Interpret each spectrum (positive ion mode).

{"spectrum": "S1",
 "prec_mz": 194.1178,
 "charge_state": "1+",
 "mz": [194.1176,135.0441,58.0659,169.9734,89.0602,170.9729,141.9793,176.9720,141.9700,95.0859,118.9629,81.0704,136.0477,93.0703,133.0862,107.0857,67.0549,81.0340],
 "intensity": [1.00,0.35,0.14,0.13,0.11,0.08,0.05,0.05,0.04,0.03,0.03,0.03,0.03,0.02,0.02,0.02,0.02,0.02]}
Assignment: Ion C11H16NO2+, likely [M+H]+ of C11H15NO2; structure open. Observed at 2.3 min.
Peak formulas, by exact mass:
  194.1176 precursor
  135.0441 C8H7O2+ loss of C3H9N
  107.0857 C8H11+ loss of C3H5NO2
  95.0859 C7H11+ loss of C4H5NO2
  93.0703 C7H9+
  81.0704 C6H9+
  81.0340 C5H5O+
  67.0549 C5H7+
  58.0659 C3H8N+

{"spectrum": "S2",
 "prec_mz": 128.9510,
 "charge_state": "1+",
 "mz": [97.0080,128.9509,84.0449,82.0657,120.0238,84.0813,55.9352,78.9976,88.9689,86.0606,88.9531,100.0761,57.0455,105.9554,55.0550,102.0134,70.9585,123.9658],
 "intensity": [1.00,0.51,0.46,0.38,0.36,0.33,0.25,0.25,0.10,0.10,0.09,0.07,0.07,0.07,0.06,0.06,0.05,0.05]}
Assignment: Not annotated. Observed at 2.3 min.

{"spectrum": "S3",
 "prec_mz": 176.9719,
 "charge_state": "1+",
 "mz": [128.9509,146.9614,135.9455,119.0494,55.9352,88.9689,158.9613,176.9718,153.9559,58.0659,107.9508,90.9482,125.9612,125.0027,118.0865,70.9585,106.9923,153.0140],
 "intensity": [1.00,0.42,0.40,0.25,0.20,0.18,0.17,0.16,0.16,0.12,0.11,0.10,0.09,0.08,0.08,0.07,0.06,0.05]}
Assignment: Reads as inorganic or metal-containing ion. Observed at 2.3 min.

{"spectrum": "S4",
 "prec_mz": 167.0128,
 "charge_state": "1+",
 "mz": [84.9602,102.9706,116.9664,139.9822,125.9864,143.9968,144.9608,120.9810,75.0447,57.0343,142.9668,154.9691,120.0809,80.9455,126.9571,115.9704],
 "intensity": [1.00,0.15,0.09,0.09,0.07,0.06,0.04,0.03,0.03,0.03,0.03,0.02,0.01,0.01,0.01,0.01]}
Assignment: Reads as inorganic or metal-containing ion. Observed at 2.3 min.

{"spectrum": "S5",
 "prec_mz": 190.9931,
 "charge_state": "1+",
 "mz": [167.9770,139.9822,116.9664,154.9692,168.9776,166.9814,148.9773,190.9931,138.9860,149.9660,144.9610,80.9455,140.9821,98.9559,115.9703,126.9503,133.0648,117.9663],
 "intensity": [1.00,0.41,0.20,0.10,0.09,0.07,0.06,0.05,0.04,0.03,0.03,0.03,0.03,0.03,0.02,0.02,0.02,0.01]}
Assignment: Reads as inorganic or metal-containing ion. Observed at 2.3 min.

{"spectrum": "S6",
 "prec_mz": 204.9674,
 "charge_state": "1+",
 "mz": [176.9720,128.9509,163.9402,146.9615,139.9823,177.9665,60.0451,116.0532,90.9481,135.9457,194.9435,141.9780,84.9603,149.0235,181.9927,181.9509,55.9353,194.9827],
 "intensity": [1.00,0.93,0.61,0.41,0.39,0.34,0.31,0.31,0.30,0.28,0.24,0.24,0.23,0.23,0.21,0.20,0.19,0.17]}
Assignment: Reads as inorganic or metal-containing ion. Observed at 2.3 min.

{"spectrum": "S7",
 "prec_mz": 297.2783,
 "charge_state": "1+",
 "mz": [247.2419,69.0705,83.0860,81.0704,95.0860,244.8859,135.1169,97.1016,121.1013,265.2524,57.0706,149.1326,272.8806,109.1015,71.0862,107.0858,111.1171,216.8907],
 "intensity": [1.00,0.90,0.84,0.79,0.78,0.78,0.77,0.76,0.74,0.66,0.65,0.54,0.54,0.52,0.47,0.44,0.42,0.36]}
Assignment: Tentatively the lipid FA 18:1 methyl ester (C19H36O2, [M+H]+). Observed at 2.3 min.
Peak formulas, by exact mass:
  265.2524 C18H33O+ loss of CH4O
  247.2419 C18H31+ loss of CH6O2
  149.1326 C11H17+
  135.1169 C10H15+
  121.1013 C9H13+
  111.1171 C8H15+
  109.1015 C8H13+
  107.0858 C8H11+
  97.1016 C7H13+
  95.0860 C7H11+
  83.0860 C6H11+
  81.0704 C6H9+
  71.0862 C5H11+
  69.0705 C5H9+
  57.0706 C4H9+

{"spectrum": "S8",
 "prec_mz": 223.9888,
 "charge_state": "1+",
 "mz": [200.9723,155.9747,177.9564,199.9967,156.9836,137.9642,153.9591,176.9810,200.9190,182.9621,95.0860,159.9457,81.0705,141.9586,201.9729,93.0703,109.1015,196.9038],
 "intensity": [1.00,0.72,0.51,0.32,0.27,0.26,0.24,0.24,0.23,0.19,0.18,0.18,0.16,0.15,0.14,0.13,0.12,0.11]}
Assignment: Reads as inorganic or metal-containing ion. Observed at 2.3 min.

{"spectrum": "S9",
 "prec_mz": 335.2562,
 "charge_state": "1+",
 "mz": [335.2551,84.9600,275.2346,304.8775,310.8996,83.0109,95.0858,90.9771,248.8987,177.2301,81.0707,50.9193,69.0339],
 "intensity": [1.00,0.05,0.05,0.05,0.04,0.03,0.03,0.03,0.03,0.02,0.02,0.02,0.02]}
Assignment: Best ion formula, uncertain: C19H36NaO3+. Another ion of the same compound would help confirm this. Observed at 2.3 min.

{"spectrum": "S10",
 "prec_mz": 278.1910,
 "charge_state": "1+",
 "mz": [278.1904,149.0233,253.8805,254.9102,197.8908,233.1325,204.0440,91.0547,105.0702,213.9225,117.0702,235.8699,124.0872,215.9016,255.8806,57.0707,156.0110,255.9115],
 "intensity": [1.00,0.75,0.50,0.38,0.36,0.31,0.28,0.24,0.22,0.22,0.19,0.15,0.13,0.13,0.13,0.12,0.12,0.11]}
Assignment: The ion is C20H24N+. Some main peaks are unassigned, so the spectrum may be mixed. Observed at 2.3 min.

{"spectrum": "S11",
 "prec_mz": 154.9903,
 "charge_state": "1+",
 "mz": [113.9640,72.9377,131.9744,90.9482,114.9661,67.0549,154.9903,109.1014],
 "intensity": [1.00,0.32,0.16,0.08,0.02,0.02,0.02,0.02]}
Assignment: Reads as inorganic or metal-containing ion. Observed at 2.3 min.

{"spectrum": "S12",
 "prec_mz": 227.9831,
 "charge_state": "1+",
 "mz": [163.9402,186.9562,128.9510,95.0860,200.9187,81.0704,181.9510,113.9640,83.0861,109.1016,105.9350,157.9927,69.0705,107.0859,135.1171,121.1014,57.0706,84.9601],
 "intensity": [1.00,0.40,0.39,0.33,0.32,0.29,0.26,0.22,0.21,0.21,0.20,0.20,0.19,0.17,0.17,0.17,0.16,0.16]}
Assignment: No annotation. Observed at 2.4 min.

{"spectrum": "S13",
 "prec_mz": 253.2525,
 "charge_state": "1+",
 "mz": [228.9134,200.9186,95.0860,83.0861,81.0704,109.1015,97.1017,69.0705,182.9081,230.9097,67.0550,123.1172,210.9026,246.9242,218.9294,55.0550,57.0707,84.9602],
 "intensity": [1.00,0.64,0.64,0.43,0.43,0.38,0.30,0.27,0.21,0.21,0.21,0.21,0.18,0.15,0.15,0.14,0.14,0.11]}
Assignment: Ion C17H33O+, likely [M+H]+ of C17H32O; structure open. Observed at 2.4 min.
Peak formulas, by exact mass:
  123.1172 C9H15+
  109.1015 C8H13+
  97.1017 C7H13+
  95.0860 C7H11+
  83.0861 C6H11+
  81.0704 C6H9+
  69.0705 C5H9+
  67.0550 C5H7+
  57.0707 C4H9+
  55.0550 C4H7+

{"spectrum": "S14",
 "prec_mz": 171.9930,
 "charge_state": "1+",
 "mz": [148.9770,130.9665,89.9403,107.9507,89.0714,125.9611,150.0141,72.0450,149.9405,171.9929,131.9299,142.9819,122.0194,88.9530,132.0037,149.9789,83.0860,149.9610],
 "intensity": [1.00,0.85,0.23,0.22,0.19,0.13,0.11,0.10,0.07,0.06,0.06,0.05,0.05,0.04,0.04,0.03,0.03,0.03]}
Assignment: Reads as inorganic or metal-containing ion. Observed at 2.4 min.

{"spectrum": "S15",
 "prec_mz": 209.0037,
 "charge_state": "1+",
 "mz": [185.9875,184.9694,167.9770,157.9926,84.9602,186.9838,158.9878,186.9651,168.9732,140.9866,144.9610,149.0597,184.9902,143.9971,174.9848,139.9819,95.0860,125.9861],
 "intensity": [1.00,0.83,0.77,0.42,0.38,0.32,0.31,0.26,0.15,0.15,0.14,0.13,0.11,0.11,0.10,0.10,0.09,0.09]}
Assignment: Reads as inorganic or metal-containing ion. Observed at 2.4 min.

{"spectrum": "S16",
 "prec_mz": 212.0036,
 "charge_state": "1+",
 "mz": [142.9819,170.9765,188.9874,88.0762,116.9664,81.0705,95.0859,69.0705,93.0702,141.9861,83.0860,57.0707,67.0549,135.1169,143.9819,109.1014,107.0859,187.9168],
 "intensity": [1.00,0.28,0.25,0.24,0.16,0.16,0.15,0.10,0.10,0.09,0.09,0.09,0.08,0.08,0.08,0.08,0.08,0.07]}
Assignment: No confident match or formula. Observed at 2.4 min.

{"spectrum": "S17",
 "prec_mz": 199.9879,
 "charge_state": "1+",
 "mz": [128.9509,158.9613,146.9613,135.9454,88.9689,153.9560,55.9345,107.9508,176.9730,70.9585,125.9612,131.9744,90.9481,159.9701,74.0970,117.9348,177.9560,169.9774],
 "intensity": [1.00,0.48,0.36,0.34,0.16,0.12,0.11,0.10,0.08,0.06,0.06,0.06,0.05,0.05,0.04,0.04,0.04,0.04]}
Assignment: Reads as inorganic or metal-containing ion. Observed at 2.4 min.

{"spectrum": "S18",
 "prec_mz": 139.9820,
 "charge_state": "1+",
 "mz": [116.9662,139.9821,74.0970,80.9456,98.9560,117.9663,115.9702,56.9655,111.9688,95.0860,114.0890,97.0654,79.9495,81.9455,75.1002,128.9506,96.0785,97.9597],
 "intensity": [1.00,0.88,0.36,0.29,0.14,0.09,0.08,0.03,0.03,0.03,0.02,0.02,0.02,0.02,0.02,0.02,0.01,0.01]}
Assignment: Reads as inorganic or metal-containing ion. A better scan would help confirm this. Observed at 2.4 min.

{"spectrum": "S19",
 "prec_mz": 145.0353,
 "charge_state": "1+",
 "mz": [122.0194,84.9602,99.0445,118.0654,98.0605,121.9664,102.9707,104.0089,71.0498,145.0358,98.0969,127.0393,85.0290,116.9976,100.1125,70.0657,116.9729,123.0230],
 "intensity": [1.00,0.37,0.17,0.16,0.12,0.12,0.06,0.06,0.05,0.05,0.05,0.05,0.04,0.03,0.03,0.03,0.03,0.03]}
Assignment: No confident match or formula. Observed at 2.4 min.

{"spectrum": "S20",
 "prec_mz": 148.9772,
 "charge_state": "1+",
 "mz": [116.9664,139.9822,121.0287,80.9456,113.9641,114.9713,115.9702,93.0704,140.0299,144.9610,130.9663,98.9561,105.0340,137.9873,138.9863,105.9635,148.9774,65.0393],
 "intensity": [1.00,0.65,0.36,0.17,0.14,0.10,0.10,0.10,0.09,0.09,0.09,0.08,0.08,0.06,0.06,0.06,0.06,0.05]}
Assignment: Reads as inorganic or metal-containing ion. Observed at 2.4 min.

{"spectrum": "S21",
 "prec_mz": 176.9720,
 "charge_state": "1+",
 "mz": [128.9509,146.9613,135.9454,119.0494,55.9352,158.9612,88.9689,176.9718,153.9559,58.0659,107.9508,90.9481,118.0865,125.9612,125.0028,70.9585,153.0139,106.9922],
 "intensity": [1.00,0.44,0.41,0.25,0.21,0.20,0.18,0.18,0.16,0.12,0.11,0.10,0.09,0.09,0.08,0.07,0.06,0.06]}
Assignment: Reads as inorganic or metal-containing ion. Observed at 2.4 min.

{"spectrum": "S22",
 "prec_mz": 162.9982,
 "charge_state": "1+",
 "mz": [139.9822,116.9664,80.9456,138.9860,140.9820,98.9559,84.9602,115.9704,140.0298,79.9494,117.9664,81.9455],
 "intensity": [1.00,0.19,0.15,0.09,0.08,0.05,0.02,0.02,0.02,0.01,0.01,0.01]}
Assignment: Reads as inorganic or metal-containing ion. Observed at 2.4 min.

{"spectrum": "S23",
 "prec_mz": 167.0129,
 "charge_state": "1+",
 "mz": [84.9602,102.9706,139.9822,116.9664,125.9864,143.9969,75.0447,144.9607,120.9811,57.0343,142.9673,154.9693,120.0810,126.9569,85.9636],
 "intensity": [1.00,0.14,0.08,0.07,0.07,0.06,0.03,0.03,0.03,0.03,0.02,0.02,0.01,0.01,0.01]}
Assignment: Reads as inorganic or metal-containing ion. Observed at 2.4 min.

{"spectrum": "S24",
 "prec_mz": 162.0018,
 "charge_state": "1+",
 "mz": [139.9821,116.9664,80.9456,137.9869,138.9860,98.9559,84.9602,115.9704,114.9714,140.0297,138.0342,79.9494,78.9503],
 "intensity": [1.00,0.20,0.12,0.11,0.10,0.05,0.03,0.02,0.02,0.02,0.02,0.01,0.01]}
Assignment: Reads as inorganic or metal-containing ion. Observed at 2.4 min.

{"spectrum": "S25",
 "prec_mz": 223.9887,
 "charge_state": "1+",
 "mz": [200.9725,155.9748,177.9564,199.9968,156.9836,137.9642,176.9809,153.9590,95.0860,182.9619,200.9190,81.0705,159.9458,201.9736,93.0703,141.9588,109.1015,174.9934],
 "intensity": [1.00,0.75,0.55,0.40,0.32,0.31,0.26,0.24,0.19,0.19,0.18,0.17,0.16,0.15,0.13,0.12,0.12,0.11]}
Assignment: Reads as inorganic or metal-containing ion. Observed at 2.4 min.

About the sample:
Instrument: Q Exactive
Method: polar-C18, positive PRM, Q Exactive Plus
Run type: blank
Study: Massive UTEP BB Pos PRM 04192019
Repository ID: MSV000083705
